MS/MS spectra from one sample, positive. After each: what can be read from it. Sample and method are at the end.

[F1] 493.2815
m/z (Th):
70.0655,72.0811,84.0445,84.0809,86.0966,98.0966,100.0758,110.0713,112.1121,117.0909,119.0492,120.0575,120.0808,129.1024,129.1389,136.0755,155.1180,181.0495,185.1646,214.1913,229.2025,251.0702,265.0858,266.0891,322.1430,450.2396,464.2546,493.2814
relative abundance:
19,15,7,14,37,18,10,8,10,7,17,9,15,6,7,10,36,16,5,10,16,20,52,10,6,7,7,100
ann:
C4H8N+,C4H10N+,C4H6NO+,C5H10N+,C5H12N+,C6H12N+,C5H10NO+,C5H8N3+,C7H14N+,C6H13O2+,C8H7O+,C8H8O+•,C8H10N+,C6H13N2O+,C7H17N2+,C8H10NO+,C8H15N2O+,C9H9O4+,C10H21N2O+,C11H24N3O+,C11H25N4O+,C16H11O3+,C17H13O3+,-,C20H20NO3+ (C8H17N3O lost),C26H32N3O4+ (C2H5N lost),C27H34N3O4+ (CH3N lost),precursor
What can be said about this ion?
Best ion formula, uncertain: C28H37N4O4+. RT 138 s.
Ranked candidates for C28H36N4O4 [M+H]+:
- O=C1C2c3cc(ccc3OC2c2ccc(O)cc2)C2CC(O)=NCCCN1CCCCNCCCN2, p=0.21
- something else, p=0.79

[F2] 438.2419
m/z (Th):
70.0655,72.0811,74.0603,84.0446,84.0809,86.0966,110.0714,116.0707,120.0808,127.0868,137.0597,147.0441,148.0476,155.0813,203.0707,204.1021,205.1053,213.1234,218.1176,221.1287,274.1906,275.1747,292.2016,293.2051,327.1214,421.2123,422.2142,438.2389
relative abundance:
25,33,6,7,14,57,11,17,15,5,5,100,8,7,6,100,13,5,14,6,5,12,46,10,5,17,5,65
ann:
C4H8N+,C4H10N+,C3H8NO+,C4H6NO+,C5H10N+,C5H12N+,C5H8N3+,C5H10NO2+,C8H10N+,C6H11N2O+,C8H9O2+,C9H7O2+,-,C7H11N2O2+,C12H11O3+,C12H14NO2+,-,C10H17N2O3+,C13H16NO2+,C12H17N2O2+,C16H24N3O+ (C9H8O3 lost),C16H23N2O2+ (C9H9NO2 lost),C16H26N3O2+ (C9H6O2 lost),-,-,C25H29N2O4+ (NH3 lost),-,precursor
Which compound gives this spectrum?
Tentatively Dicoumaroyl Spermidine, O=C(C=Cc1ccc(O)cc1)NCCCCNCCCNC(=O)C=Cc1ccc(O)cc1 (C25H31N3O4, [M+H]+). RT 156 s.
Ranked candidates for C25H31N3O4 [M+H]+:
- Dicoumaroyl Spermidine, O=C(C=Cc1ccc(O)cc1)NCCCCNCCCNC(=O)C=Cc1ccc(O)cc1, p=0.64
- O=C1CC(c2ccc(O)cc2)NCCCN(C(=O)C=Cc2ccc(O)cc2)CCCCN1, p=0.05
- NCCCNCCCCN(C(=O)C=Cc1ccc(O)cc1)C(=O)C=Cc1ccc(O)cc1, p=0.03
- something else, p=0.28

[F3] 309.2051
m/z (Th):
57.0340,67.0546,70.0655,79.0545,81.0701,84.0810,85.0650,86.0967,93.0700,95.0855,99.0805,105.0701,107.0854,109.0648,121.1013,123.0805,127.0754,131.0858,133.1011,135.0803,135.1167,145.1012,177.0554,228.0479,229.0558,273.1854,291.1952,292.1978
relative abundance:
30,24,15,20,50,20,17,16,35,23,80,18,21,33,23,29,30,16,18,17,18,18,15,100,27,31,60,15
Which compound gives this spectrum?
Mass differences fit H2O to 291.1952, 2 H2O to 273.1854. By mass alone: 145.1012 C11H13+, 135.1167 C10H15+, 133.1011 C10H13+, 131.0858 C10H11+, 107.0854 C8H11+, 105.0701 C8H9+, 95.0855 C7H11+, 93.0700 C7H9+, 86.0967 C5H12N+, 85.0650 C5H9O+, 84.0810 C5H10N+, 81.0701 C6H9+, 79.0545 C6H7+, 70.0655 C4H8N+, 67.0546 C5H7+, 57.0340 C3H5O+. Often a marker: 86.0967 (leucine or isoleucine immonium), 84.0810 (lysine or pipecolate immonium), 70.0655 (proline immonium); isomers are possible. No confident formula. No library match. RT 157 s.

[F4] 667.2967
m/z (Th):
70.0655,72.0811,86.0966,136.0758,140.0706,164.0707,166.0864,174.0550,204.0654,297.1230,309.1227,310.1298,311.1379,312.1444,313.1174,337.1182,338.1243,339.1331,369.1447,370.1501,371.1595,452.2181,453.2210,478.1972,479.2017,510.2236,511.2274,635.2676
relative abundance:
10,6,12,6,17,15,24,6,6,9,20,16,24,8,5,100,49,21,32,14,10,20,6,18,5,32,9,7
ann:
C4H8N+,C4H10N+,C5H12N+,C8H10NO+,C7H10NO2+,C9H10NO2+,C9H12NO2+,C10H8NO2+,C11H10NO3+,C17H17N2O3+,C18H17N2O3+,C15H20NO6+,C18H19N2O3+,C15H22NO6+,C17H17N2O4+,C19H17N2O4+,-,C19H19N2O4+,C20H21N2O5+,-,C20H23N2O5+,C25H30N3O5+,-,C26H28N3O6+ (C8H15NO4 lost),-,C27H32N3O7+ (C7H11NO3 lost),-,C33H39N4O9+ (CH4O lost)
Annotation?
C34H43N4O10+; most likely C34H42N4O10 as [M+H]+. No structure assigned. RT 160 s.

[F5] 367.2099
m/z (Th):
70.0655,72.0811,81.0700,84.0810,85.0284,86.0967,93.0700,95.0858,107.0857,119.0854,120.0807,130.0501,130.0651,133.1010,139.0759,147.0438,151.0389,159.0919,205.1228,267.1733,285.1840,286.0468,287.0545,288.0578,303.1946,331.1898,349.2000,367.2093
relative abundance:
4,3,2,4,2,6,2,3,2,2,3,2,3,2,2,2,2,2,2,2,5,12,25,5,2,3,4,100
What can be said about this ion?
Mass differences fit H2O to 349.2000, 2 H2O to 331.1898. By mass alone: 159.0919 C10H11N2+, 133.1010 C10H13+, 130.0651 C9H8N+, 130.0501 C5H8NO3+, 120.0807 C8H10N+, 119.0854 C9H11+, 107.0857 C8H11+, 95.0858 C7H11+, 93.0700 C7H9+, 86.0967 C5H12N+, 85.0284 C4H5O2+, 84.0810 C5H10N+, 81.0700 C6H9+, 72.0811 C4H10N+, 70.0655 C4H8N+. Often a marker: 86.0967 (leucine or isoleucine immonium), 84.0810 (lysine or pipecolate immonium); isomers are possible. No confident formula. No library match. RT 174 s.

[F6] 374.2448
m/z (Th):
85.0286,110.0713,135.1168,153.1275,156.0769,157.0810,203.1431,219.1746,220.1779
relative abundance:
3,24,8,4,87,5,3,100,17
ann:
-,C5H8N3+,C10H15+,-,C6H10N3O2+,-,-,C15H23O+ (C6H9N3O2 lost),-
Which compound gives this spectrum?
C21H32N3O3+; most likely C21H31N3O3 as [M+H]+. No structure assigned. Likely class: Carboxylic acids and derivatives. A better scan would help confirm this. RT 174 s.
Ranked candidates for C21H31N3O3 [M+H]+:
- CC(C)(C)c1cc(CNC(Cc2cnc[nH]2)C(=O)O)cc(C(C)(C)C)c1O (in silico), p=0.16
- something else, p=0.84

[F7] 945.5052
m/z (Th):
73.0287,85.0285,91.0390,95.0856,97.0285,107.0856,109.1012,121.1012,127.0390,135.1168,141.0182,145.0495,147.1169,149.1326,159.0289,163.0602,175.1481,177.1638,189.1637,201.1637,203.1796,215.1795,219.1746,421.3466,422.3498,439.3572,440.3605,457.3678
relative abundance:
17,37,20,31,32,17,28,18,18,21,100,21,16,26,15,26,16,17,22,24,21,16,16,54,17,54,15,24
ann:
C3H5O2+,C4H5O2+,C3H7O3+,C7H11+,C5H5O2+,C8H11+,C8H13+,-,C6H7O3+,C10H15+,C6H5O4+,C6H9O4+,C11H15+,C11H17+,C6H7O5+,C6H11O5+,C13H19+,C13H21+,C14H21+,C15H21+,C15H23+,C16H23+,C15H23O+,C30H45O+,-,C30H47O2+,-,C30H49O3+
Identity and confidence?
C47H77O19+; most likely C47H76O19 as [M+H]+. No structure assigned. RT 180 s.
Ranked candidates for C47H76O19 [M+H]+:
- Kudzusaponin SA2, CC1(C)CC2C3=CCC4C5(C)CCC(OC6OC(C(=O)O)C(O)C(O)C6OC6OC(CO)C(O)C(O)C6O)C(C)(CO)C5CCC4(C)C3(C)CCC2(C)C(OC2OCC(O)C(O)C2O)C1O, p=0.15
- something else, p=0.85

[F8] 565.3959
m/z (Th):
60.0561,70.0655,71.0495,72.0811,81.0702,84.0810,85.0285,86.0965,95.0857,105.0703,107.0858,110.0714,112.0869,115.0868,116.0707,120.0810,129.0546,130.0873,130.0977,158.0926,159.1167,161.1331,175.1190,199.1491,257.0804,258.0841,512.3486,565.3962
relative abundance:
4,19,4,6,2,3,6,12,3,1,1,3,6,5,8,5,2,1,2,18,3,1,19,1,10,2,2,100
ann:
-,C4H8N+,C4H7O+,C4H10N+,C6H9+,C5H10N+,C4H5O2+,C5H12N+,C7H11+,C8H9+,C8H11+,C5H8N3+,C5H10N3+,C5H11N2O+,C5H10NO2+,C8H10N+,C6H9O3+,C6H12NO2+,C5H12N3O+,C6H12N3O2+,C12H15+,C12H17+,C6H15N4O2+,C15H19+,C15H13O4+,-,C30H46N3O4+ (2 H2O + NH3 lost),precursor
Best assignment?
Likely Arg-CA, CC(CCC(=O)NC(CCCNC(=N)N)C(=O)O)C1CCC2C3C(O)CC4CC(O)CCC4(C)C3CC(O)C12C or a close isomer (C30H52N4O6, [M+H]+). Likely class: Steroids and steroid derivatives. RT 189 s.

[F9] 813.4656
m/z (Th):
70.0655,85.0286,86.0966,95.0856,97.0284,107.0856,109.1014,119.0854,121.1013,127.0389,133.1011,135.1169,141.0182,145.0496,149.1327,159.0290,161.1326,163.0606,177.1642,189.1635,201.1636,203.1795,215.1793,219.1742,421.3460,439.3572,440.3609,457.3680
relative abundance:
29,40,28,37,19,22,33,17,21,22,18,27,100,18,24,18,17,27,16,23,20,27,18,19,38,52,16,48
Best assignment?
By mass alone: 161.1326 C12H17+, 149.1327 C11H17+, 135.1169 C10H15+, 133.1011 C10H13+, 119.0854 C9H11+, 109.1014 C8H13+, 107.0856 C8H11+, 95.0856 C7H11+, 86.0966 C5H12N+, 85.0286 C4H5O2+, 70.0655 C4H8N+. Often a marker: 86.0966 (leucine or isoleucine immonium), 70.0655 (proline immonium); isomers are possible. No confident formula. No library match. RT 193 s.

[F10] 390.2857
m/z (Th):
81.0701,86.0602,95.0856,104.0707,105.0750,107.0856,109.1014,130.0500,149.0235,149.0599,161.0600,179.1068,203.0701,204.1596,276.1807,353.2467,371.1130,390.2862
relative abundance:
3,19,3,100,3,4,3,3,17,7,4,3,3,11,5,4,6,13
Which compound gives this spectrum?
By mass alone: 104.0707 C4H10NO2+, 86.0602 C4H8NO+. Tentative formulas, best first: C20H40NO6+, score 0.43. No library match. RT 194 s.

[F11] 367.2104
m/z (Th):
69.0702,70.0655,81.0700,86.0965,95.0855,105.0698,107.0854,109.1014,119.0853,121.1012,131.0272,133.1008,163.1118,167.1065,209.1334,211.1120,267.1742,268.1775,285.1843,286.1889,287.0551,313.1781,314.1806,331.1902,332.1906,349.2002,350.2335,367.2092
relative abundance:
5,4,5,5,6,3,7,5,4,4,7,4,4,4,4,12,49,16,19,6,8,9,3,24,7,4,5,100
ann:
C5H9+,-,C6H9+,-,C7H11+,C8H9+,C8H11+,C8H13+,C9H11+,-,-,C10H13+,C11H15O+,C10H15O2+,-,-,C19H23O+ (CH8O5 lost),-,C19H25O2+ (CH6O4 lost),-,-,C20H25O3+ (3 H2O lost),-,C20H27O4+ (2 H2O lost),-,C20H29O5+ (H2O lost),-,precursor
Which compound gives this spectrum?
C20H31O6+; most likely C20H30O6 as [M+H]+. No structure assigned. A better scan would help confirm this. RT 202 s.

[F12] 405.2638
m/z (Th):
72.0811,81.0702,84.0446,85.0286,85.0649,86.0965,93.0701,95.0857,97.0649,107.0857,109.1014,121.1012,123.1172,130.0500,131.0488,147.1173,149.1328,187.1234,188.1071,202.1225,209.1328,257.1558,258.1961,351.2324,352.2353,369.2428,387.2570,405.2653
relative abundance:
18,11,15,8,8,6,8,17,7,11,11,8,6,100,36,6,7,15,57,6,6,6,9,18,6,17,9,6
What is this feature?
The ion is C24H37O5+. A better scan would help confirm this. Some main peaks are unassigned, so the spectrum may be mixed. RT 207 s.

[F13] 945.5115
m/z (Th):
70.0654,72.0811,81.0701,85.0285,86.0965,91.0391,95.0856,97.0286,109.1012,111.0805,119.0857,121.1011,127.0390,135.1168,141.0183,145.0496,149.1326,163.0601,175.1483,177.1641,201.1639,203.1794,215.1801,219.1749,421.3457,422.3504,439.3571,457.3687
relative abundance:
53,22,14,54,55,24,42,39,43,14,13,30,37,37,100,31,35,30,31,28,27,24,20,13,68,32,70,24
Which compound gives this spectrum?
By mass alone: 149.1326 C11H17+, 135.1168 C10H15+, 119.0857 C9H11+, 109.1012 C8H13+, 97.0286 C5H5O2+, 95.0856 C7H11+, 91.0391 C3H7O3+, 86.0965 C5H12N+, 85.0285 C4H5O2+, 81.0701 C6H9+, 72.0811 C4H10N+, 70.0654 C4H8N+. Often a marker: 86.0965 (leucine or isoleucine immonium), 70.0654 (proline immonium); isomers are possible. No confident formula. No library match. RT 207 s.

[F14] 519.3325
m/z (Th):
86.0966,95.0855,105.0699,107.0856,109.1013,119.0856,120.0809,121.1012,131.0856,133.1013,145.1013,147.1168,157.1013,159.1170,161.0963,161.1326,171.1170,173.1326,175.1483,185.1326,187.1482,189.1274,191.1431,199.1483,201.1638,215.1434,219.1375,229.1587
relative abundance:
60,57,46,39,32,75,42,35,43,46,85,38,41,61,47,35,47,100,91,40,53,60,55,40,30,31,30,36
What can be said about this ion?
By mass alone: 173.1326 C13H17+, 171.1170 C13H15+, 161.1326 C12H17+, 159.1170 C12H15+, 157.1013 C12H13+, 147.1168 C11H15+, 145.1013 C11H13+, 133.1013 C10H13+, 131.0856 C10H11+, 120.0809 C8H10N+, 119.0856 C9H11+, 109.1013 C8H13+, 107.0856 C8H11+, 105.0699 C8H9+, 95.0855 C7H11+, 86.0966 C5H12N+. Often a marker: 120.0809 (phenylalanine immonium), 86.0966 (leucine or isoleucine immonium); isomers are possible. No confident formula. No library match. RT 209 s.

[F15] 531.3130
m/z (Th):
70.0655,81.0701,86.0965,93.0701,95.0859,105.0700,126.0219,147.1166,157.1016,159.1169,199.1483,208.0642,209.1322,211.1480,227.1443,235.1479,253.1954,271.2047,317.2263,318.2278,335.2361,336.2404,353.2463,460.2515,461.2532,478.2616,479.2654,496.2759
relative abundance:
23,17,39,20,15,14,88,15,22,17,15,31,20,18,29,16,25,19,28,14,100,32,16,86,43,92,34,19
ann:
C4H8N+,C6H9+,C5H12N+,C7H9+,C7H11+,C8H9+,C2H8NO3S+,C11H15+,C12H13+,C12H15+,C15H19+,C7H14NO4S+,-,C16H19+,C16H19O+,-,C19H25+,C19H27O+,-,C16H32NO5+,-,-,-,C26H38NO4S+ (H9NO3 lost),-,C26H40NO5S+ (2 H2O + NH3 lost),-,C26H42NO6S+ (H2O + NH3 lost)
What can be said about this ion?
Tentatively 7-oxo-taurodeoxycholate, CC(CCC(=O)NCCS(=O)(=O)O)C1CCC2C3C(=O)CC4CC(O)CCC4(C)C3CC(O)C12C or a related isomer (C26H43NO7S, [M+NH4]+). Likely class: Steroids and steroid derivatives. RT 209 s.
Ranked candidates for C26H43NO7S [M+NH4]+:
- 7-oxo-taurodeoxycholate, CC(CCC(=O)NCCS(=O)(=O)O)C1CCC2C3C(=O)CC4CC(O)CCC4(C)C3CC(O)C12C, p=0.39
- something else, p=0.61

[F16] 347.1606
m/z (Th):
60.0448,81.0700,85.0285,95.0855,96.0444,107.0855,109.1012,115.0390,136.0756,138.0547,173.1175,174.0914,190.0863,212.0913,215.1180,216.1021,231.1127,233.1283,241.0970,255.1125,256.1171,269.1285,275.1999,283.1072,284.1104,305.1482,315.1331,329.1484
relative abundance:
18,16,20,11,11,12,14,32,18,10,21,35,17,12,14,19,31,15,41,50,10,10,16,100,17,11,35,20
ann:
C2H6NO+,C6H9+,C4H5O2+,C7H11+,C5H6NO+,C8H11+,C8H13+,C5H7O3+,C8H10NO+,C7H8NO2+,C9H17O3+ (C9H6N2O2 lost),C11H12NO+ (C7H11NO4 lost),C11H12NO2+ (C7H11NO3 lost),C10H14NO4+ (C8H9NO lost),C13H15N2O+ (C5H8O4 lost),C13H14NO2+ (C5H9NO3 lost),C13H15N2O2+ (C5H8O3 lost),C13H17N2O2+ (C5H6O3 lost),C14H13N2O2+ (C4H10O3 lost),C15H15N2O2+ (C3H8O3 lost),-,C16H17N2O2+ (C2H6O3 lost),-,C16H15N2O3+ (C2H8O2 lost),-,C16H21N2O4+ (C2H2O lost),C17H19N2O4+ (CH4O lost),C18H21N2O4+ (H2O lost)
Annotation?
C18H23N2O5+; most likely C18H22N2O5 as [M+H]+. No structure assigned. RT 216 s.

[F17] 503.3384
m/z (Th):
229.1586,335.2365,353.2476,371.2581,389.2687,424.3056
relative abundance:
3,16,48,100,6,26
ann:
-,-,C24H33O2+ (C6H14O4 lost),C24H35O3+ (C6H12O3 lost),C24H37O4+ (C6H10O2 lost),-
Best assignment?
Best ion formula, uncertain: C30H47O6+. A better scan would help confirm this. RT 219 s.

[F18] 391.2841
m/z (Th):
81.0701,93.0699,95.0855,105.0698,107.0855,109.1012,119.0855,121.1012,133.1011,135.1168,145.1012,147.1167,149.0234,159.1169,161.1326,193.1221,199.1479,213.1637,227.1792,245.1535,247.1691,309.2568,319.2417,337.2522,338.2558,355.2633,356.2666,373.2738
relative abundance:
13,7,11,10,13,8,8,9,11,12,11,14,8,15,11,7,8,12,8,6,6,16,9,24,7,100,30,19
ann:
C6H9+,C7H9+,C7H11+,C8H9+,C8H11+,C8H13+,C9H11+,-,C10H13+,C10H15+,C11H13+,C11H15+,C8H5O3+,C12H15+,C12H17+,C12H17O2+ (C12H22O2 lost),C15H19+ (C9H20O4 lost),C16H21+ (C8H18O4 lost),C17H23+ (C7H16O4 lost),C16H21O2+ (C8H18O2 lost),C16H23O2+ (C8H16O2 lost),C23H33+ (CH6O4 lost),C24H31+ (H8O4 lost),C24H33O+ (3 H2O lost),-,C24H35O2+ (2 H2O lost),-,C24H37O3+ (H2O lost)
Which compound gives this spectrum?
Likely 12-Ketolithocholic acid, CC(CCC(=O)O)C1CCC2C3CCC4CC(O)CCC4(C)C3CC(=O)C12C or a close isomer (C24H38O4, [M+H]+). Likely class: Steroids and steroid derivatives. RT 221 s.
Ranked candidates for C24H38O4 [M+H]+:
- 12-Ketolithocholic acid, CC(CCC(=O)O)C1CCC2C3CCC4CC(O)CCC4(C)C3CC(=O)C12C, p=0.29
- CC(CCC(=O)O)C1CCC2C3CCC4CCCCC4(C)C3C(=O)C(O)C12C, p=0.07
- 3beta-Hydroxy-11-oxo-5beta-cholan-24-oic Acid, CC(CCC(=O)O)C1CCC2C3CCC4CC(O)CCC4(C)C3C(=O)CC12C, p=0.04
- 3a,7k-chenodeoxy-cholic-acid, CC(CCC(=O)O)C1CCC2C3C(=O)CC4CC(O)CCC4(C)C3CCC12C, p=0.04
- 7beta-Hydroxy-12-oxo-5beta-cholan-24-oic Acid, CC(CCC(=O)O)C1CCC2C3C(O)CC4CCCCC4(C)C3CC(=O)C12C, p=0.04
- something else, p=0.52

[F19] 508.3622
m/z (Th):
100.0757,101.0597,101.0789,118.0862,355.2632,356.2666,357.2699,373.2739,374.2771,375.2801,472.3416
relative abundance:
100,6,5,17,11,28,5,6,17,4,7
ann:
C5H10NO+,C5H9O2+,-,C5H12NO2+,-,-,-,C24H37O3+ (C5H13NO3 lost),-,-,C29H46NO4+ (2 H2O lost)
Annotation?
Tentatively Val-CA, CC(C)C(NC(=O)CCC(C)C1CCC2C3C(O)CC4CC(O)CCC4(C)C3CC(O)C12C)C(=O)O or a related isomer (C29H49NO6, [M+H]+). Likely class: Steroids and steroid derivatives. RT 227 s.

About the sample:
Species: Mus musculus
Acquired on: Q Exactive
Study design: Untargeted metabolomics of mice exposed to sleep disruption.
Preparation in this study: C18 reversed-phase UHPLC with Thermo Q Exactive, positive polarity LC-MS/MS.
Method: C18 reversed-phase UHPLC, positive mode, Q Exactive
Strain: C57BL/6N
Treatment: sleep disruption (group not specified)
Title: ONR MouseStudy
Keywords: Sleep disruption
Repository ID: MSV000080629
